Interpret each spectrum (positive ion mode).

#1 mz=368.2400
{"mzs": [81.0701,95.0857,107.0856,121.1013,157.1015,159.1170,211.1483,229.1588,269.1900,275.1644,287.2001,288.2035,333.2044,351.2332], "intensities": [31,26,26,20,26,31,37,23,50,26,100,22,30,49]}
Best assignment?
C20H34NO5+; most likely C20H30O5 as [M+NH4]+. No structure assigned. tR 4.1 min.
Peak formulas, by exact mass: 333.2044: C20H29O4+ | 287.2001: C19H27O2+ | 275.1644: C17H23O3+ | 269.1900: C19H25O+ | 159.1170: C12H15+ | 157.1015: C12H13+ | 121.1013: C9H13+ | 107.0856: C8H11+ | 95.0857: C7H11+ | 81.0701: C6H9+

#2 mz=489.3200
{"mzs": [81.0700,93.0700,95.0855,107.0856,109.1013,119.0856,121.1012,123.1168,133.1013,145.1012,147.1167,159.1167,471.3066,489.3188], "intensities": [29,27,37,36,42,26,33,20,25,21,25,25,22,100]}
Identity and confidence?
C27H46NaO6+; most likely C27H46O6 as [M+Na]+. No structure assigned. tR 4.2 min.
Peak formulas, by exact mass: 489.3188: precursor | 471.3066: C27H44NaO5+ | 159.1167: C12H15+ | 147.1167: C11H15+ | 145.1012: C11H13+ | 133.1013: C10H13+ | 123.1168: C9H15+ | 121.1012: C9H13+ | 119.0856: C9H11+ | 109.1013: C8H13+ | 107.0856: C8H11+ | 95.0855: C7H11+ | 93.0700: C7H9+ | 81.0700: C6H9+

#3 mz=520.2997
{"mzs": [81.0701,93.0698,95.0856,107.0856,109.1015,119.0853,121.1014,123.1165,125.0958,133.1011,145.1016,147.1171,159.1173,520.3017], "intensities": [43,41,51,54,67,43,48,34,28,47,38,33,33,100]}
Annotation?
Tentative composition C22H42N5O9+. This spectrum alone may not be enough to confirm it. tR 4.2 min.
Peak formulas, by exact mass: 520.3017: precursor | 159.1173: C12H15+ | 147.1171: C11H15+ | 145.1016: C11H13+ | 133.1011: C10H13+ | 125.0958: C8H13O+ | 123.1165: C9H15+ | 121.1014: C9H13+ | 119.0853: C9H11+ | 109.1015: C8H13+ | 107.0856: C8H11+ | 95.0856: C7H11+ | 93.0698: C7H9+ | 81.0701: C6H9+

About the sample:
Species: Rattus norvegicus
MS platform: Q Exactive
Study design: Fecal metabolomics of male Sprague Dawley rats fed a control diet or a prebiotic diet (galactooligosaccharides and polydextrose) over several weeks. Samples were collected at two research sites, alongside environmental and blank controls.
Material: feces
Data set: ONR RatStudy
Keywords: Sleep Deprivation
MassIVE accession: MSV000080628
